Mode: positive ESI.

MsmsSpectrum(title="S1", precursor=388.2916, charge="1+", energy=50, mz=[84.081, 129.102, 86.096, 130.086, 147.113, 275.208], RelativeIntensity=[100, 80, 13, 9, 9, 6], label=["C5H10N+", "C6H13N2O+", "C5H12N+", "C6H12NO2+", "C6H15N2O2+", "C12H27N4O3+"])
Interpretation: Ion C18H38N5O4+, likely [M+H]+ of C18H37N5O4; structure open. tR 15.3 min.
Possible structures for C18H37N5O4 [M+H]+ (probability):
  0.13 lysylleucyllysine, CC(C)CC(NC(=O)C(N)CCCCN)C(=O)NC(CCCCN)C(=O)O
  0.04 leucyllysyllysine, CC(C)CC(N)C(=O)NC(CCCCN)C(=O)NC(CCCCN)C(=O)O
  0.04 lysylisoleucyllysine, CCC(C)C(NC(=O)C(N)CCCCN)C(=O)NC(CCCCN)C(=O)O
  0.79 other

MsmsSpectrum(title="S2", precursor=70.0650, energy=50, mz=[70.065, 43.054, 68.049, 41.038], RelativeIntensity=[100, 1, 1, 1], label=["C4H8N+ (precursor)", "C3H7+", "", "C3H5+"])
Interpretation: Composition C4H8N+; not identified further. May be an in-source fragment. tR 15.3 min.

MsmsSpectrum(title="S3", precursor=72.0806, energy=50, mz=[72.081, 55.054, 57.057], RelativeIntensity=[100, 91, 12], label=["C4H10N+ (precursor)", "C4H7+", ""])
Interpretation: Composition C4H10N+; not identified further. May be an in-source fragment. tR 15.3 min.

MsmsSpectrum(title="S4", precursor=115.0865, energy=50, mz=[70.065, 115.086], RelativeIntensity=[100, 12], label=["C4H8N+", "C5H11N2O+ (precursor)"])
Interpretation: Composition C5H11N2O+; not identified further. Likely class: Carboxylic acids and derivatives. May be an in-source fragment. tR 15.3 min.

MsmsSpectrum(title="S5", precursor=203.1388, energy=50, mz=[86.096, 132.102, 94.088], RelativeIntensity=[100, 28, 20], label=["C5H12N+", "C6H14NO2+", ""])
Interpretation: Ion C9H19N2O3+, likely [M+H]+ of C9H18N2O3; structure open. Likely class: Carboxylic acids and derivatives. tR 15.3 min.
Possible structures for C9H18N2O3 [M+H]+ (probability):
  0.37 Ala-Leu, CC(C)CC(NC(=O)C(C)N)C(=O)O
  0.05 Ala-Ile, CCC(C)C(NC(=O)C(C)N)C(=O)O
  0.58 other

MsmsSpectrum(title="S6", precursor=174.1347, energy=50, mz=[70.065, 60.055, 61.867, 55.929, 114.635], RelativeIntensity=[100, 27, 22, 21, 21], label=["C4H8N+", "", "", "", ""])
Interpretation: Ion C6H16N5O+, likely [M+H]+ of C6H15N5O; structure open. tR 15.3 min.
Possible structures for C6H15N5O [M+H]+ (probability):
  0.40 2-amino-5-carbamimidamidopentanimidic acid, N=C(N)NCCCC(N)C(N)=O
  0.60 other

MsmsSpectrum(title="S7", precursor=104.0704, energy=50, mz=[56.049, 61.011, 58.065, 104.071, 74.060, 87.044, 69.033, 57.033, 86.060], RelativeIntensity=[100, 54, 13, 7, 6, 6, 5, 5, 5], label=["C3H6N+", "", "C3H8N+", "C4H10NO2+ (precursor)", "C3H8NO+", "C4H7O2+", "C4H5O+", "C3H5O+", "C4H8NO+"])
Interpretation: Ion C4H10NO2+, likely [M+H]+ of C4H9NO2; structure open. tR 15.3 min.
Possible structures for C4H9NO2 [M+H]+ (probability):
  0.11 (3-aminooxetan-3-yl)methanol, NC1(CO)COC1
  0.89 other

MsmsSpectrum(title="S8", precursor=106.0497, energy=50, mz=[60.044, 88.039, 42.034, 106.050, 82.052], RelativeIntensity=[100, 12, 8, 7, 4], label=["C2H6NO+", "C3H6NO2+", "C2H4N+", "C3H8NO3+ (precursor)", ""])
Interpretation: Likely SERINE, NC(CO)C(=O)O (C3H7NO3, [M+H]+). tR 15.3 min.
Possible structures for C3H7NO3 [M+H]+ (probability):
  0.72 SERINE, NC(CO)C(=O)O
  0.28 other

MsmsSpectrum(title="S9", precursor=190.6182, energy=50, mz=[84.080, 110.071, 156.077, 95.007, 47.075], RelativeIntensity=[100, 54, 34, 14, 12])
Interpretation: No confident match or formula. tR 15.3 min.

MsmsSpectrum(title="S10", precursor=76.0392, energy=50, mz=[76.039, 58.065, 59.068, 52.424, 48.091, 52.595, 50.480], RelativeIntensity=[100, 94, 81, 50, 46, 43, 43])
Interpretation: Tentative composition C2H6NO2+. Much of the strong signal is not assigned to this ion. tR 15.3 min.

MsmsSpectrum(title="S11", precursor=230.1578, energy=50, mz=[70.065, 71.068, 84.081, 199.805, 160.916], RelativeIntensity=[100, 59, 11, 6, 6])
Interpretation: Composition C11H21N2O3+; not identified further. The selected precursor is its M+1 isotope peak. tR 15.3 min.

MsmsSpectrum(title="S12", precursor=154.0860, energy=50, mz=[154.087, 108.081, 136.076, 77.454, 85.590, 67.281, 68.246, 45.783, 64.769], RelativeIntensity=[100, 68, 31, 16, 15, 15, 14, 14, 13], label=["C8H12NO2+ (precursor)", "C7H10N+", "C8H10NO+", "", "", "", "", "", ""])
Interpretation: Composition C8H12NO2+; not identified further. This scan alone may not settle the call. tR 15.3 min.

MsmsSpectrum(title="S13", precursor=60.0443, energy=50, mz=[60.044, 43.018, 42.034, 47.143, 48.017, 55.660, 52.172, 46.199], RelativeIntensity=[100, 30, 16, 2, 2, 2, 2, 2], label=["C2H6NO+ (precursor)", "C2H3O+", "C2H4N+", "", "", "", "", ""])
Interpretation: Composition C2H6NO+; not identified further. May be an in-source fragment. tR 15.3 min.

MsmsSpectrum(title="S14", precursor=74.0599, energy=50, mz=[74.060, 56.049, 57.033, 46.065, 43.468, 59.013], RelativeIntensity=[100, 77, 40, 4, 3, 3], label=["C3H8NO+ (precursor)", "C3H6N+", "C3H5O+", "C2H8N+", "", ""])
Interpretation: Composition C3H8NO+; not identified further. May be an in-source fragment. tR 15.3 min.

MsmsSpectrum(title="S15", precursor=489.3391, charge="1+", energy=50, mz=[84.081, 129.102, 70.065, 86.096, 84.045, 75.055, 230.151, 275.209, 429.423, 130.087, 376.259, 212.139, 86.061, 258.185, 328.339, 96.045, 96.965], RelativeIntensity=[100, 84, 61, 29, 14, 13, 11, 9, 8, 7, 7, 7, 7, 6, 6, 6, 6], label=["C5H10N+", "C6H13N2O+", "C4H8N+", "C5H12N+", "C4H6NO+", "C2H7N2O+", "", "", "", "", "C21H34N3O3+", "C10H18N3O2+", "C4H8NO+", "C17H24NO+", "", "C5H6NO+", ""])
Interpretation: Ion C22H45N6O6+, likely [M+H]+ of C22H44N6O6; structure open. Likely class: Polypeptides. The spectrum may be mixed. tR 15.3 min.

MsmsSpectrum(title="S16", precursor=146.1286, energy=50, mz=[84.081, 129.102], RelativeIntensity=[100, 9], label=["C5H10N+", "C6H13N2O+"])
Interpretation: [M+H]+ of C6H15N3O; best candidate, uncertain: Lysinamide, NCCCCC(N)C(N)=O. Likely class: Carboxylic acids and derivatives. tR 15.3 min.
Possible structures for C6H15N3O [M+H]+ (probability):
  0.67 Lysinamide, NCCCCC(N)C(N)=O
  0.33 other

MsmsSpectrum(title="S17", precursor=70.0650, energy=50, mz=[70.065, 43.054, 68.049, 41.038], RelativeIntensity=[100, 1, 1, 1], label=["C4H8N+ (precursor)", "C3H7+", "", "C3H5+"])
Interpretation: Composition C4H8N+; not identified further. tR 15.3 min.

MsmsSpectrum(title="S18", precursor=72.0807, energy=50, mz=[72.081, 55.054, 57.057], RelativeIntensity=[100, 98, 13], label=["C4H10N+ (precursor)", "C4H7+", ""])
Interpretation: Composition C4H10N+; not identified further. May be an in-source fragment. tR 15.3 min.

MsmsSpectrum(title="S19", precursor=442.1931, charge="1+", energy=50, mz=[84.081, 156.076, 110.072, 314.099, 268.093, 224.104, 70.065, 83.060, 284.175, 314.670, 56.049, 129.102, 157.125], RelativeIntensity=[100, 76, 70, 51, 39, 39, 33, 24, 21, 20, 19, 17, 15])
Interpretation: Fragments with one fitting formula: 156.076 C6H10N3O2+, 129.102 C6H13N2O+, 110.072 C5H8N3+, 84.081 C5H10N+, 83.060 C4H7N2+, 70.065 C4H8N+, 56.049 C3H6N+. Candidate ion formulas, none certain: C18H28N5O8+ (score 0.30, explains 90%). tR 15.3 min.

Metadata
Source: Escherichia coli
Mass spectrometer: Thermo Orbitrap Exploris 240
Dose: 4x MIC
Strain: clinical isolate
Time: 0 h
Material: culture supernatant
Project: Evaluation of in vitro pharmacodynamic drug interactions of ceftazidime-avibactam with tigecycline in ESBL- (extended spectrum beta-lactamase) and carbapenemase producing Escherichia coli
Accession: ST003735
